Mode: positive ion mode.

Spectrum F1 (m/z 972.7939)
strong (>30%): 627.5942 [C42H77NO2+•] 955.8395
medium (5-30%): 313.2453 339.3026 [C25H39+] 623.5809 625.5999 629.5857 [C42H77O3+] 649.6887 651.5831 [C48H75+] 699.6145 [C45H81NO4+•]
weak (<5%): 311.2263 673.5850 937.9359
-> Best ion formula, uncertain: C63H106NO6+. Confidence 0.73. Elutes at 4149 s.

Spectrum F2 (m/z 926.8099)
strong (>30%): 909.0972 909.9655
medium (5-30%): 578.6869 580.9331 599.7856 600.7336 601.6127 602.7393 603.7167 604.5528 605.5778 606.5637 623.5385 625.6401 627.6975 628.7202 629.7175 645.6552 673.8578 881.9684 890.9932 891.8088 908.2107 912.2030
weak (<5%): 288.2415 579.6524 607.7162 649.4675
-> Best ion formula, uncertain: C59H108NO6+. Elutes at 4151 s.

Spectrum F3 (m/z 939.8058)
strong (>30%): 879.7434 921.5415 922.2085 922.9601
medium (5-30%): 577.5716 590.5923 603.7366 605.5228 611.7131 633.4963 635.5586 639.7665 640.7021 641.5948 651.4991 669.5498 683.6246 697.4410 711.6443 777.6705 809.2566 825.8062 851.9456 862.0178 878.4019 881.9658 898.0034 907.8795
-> Best ion formula, uncertain: C59H107N2O6+. This ion alone may not settle the call. Elutes at 4151 s.

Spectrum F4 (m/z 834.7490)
strong (>30%): 535.5444 [C36H71O2+] 549.5811 561.5621 563.5356 [C37H71O3+] 575.5570 589.5544 [C39H73O3+]
medium (5-30%): 537.5776 547.5710 577.5575 603.5793 817.7797
weak (<5%): 564.2454
-> Best ion formula, uncertain: C52H100NO6+. Confidence 0.76. Elutes at 4154 s.

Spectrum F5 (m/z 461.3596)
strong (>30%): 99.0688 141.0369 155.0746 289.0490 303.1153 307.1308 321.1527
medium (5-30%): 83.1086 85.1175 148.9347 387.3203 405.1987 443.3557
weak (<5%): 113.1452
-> Composition C29H49O4+; not identified further. A better scan would help confirm this. Some main peaks are unassigned, so the spectrum may be mixed. Elutes at 4155 s.

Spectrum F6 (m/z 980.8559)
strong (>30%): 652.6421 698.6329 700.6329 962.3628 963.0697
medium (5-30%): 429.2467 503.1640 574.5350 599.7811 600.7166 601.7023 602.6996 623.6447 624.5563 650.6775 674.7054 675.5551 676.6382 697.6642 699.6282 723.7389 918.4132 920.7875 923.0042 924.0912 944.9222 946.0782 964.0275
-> Best ion formula, uncertain: C63H114NO6+. Elutes at 4155 s.

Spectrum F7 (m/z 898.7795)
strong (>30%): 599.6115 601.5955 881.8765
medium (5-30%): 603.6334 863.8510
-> Composition C57H104NO6+; not identified further. A better scan would help confirm this. Elutes at 4157 s.

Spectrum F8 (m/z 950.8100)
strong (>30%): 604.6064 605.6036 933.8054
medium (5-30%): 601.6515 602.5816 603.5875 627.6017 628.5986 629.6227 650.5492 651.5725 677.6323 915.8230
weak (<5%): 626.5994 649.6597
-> Best ion formula, uncertain: C61H108NO6+. Elutes at 4158 s.

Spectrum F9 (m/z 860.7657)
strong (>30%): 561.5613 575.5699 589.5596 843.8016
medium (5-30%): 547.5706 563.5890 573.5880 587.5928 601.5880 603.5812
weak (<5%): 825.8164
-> Best ion formula, uncertain: C54H102NO6+. Elutes at 4159 s.

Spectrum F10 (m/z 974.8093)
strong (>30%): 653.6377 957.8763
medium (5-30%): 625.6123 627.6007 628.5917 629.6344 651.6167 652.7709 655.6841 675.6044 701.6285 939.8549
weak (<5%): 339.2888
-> Best ion formula, uncertain: C63H108NO6+. A better scan would help confirm this. Elutes at 4168 s.

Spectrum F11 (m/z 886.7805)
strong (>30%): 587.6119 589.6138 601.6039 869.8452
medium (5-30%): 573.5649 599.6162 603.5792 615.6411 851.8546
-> Best ion formula, uncertain: C56H104NO6+. Elutes at 4175 s.

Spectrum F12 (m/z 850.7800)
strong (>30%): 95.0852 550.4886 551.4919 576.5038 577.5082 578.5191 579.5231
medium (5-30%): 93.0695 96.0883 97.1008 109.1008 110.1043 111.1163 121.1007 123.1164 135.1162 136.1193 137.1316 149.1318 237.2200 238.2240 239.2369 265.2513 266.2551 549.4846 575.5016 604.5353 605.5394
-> Best ion formula, uncertain: C53H104NO6+. A better scan would help confirm this. Elutes at 4178 s.

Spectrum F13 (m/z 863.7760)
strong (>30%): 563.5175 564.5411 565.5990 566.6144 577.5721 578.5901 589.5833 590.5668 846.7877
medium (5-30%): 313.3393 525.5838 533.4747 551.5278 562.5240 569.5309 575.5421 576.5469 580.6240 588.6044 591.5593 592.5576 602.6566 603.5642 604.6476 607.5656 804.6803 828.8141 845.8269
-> Best ion formula, uncertain: C53H103N2O6+. This ion alone may not settle the call. Elutes at 4178 s.

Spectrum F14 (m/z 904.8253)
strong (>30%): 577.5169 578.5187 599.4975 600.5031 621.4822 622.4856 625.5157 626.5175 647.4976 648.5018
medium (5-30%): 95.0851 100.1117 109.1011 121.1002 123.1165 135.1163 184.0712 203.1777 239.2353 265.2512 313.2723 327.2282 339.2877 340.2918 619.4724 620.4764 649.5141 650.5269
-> Low-mass fragments fit 135.1163 C10H15+, 123.1165 C9H15+, 121.1002 C9H13+, 109.1011 C8H13+, 100.1117 C6H14N+, 95.0851 C7H11+. No formula scored well. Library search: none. Elutes at 4182 s.

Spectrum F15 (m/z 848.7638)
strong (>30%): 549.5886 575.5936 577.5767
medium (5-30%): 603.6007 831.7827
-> Composition C53H102NO6+; not identified further. A better scan would help confirm this. Elutes at 4184 s.

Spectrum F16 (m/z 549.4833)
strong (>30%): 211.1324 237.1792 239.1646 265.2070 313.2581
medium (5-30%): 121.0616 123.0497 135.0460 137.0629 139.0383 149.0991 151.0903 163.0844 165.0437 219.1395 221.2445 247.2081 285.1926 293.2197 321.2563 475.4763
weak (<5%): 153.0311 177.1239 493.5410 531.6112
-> Composition C35H65O4+; not identified further. A better scan would help confirm this. Elutes at 4187 s.

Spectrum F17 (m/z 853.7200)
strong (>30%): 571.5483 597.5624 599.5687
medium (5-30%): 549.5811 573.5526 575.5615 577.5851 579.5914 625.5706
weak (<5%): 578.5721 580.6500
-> Composition C53H98NaO6+; not identified further. A better scan would help confirm this. Elutes at 4188 s.

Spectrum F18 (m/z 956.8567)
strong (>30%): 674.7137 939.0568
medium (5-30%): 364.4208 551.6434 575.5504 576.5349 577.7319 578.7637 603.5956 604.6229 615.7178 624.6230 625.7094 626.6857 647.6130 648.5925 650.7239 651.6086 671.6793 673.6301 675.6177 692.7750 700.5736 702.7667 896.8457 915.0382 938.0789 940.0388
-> Best ion formula, uncertain: C61H114NO6+. Elutes at 4190 s.

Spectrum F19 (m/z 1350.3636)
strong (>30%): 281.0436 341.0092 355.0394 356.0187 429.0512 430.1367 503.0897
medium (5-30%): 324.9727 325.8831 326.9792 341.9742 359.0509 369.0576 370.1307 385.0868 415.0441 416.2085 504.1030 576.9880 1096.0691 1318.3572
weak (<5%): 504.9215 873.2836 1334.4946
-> Likely siloxane background ion. A better scan would help confirm this. Confidence 0.93. Elutes at 4193 s.

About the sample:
Organism or sample type: Mus musculus
Acquired on: LTQ Orbitrap Velos
Study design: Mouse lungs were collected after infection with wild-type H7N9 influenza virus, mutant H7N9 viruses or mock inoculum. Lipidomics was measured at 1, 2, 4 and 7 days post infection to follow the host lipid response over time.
Time: 7 days
Method: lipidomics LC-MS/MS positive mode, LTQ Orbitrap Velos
Material: lung
Project: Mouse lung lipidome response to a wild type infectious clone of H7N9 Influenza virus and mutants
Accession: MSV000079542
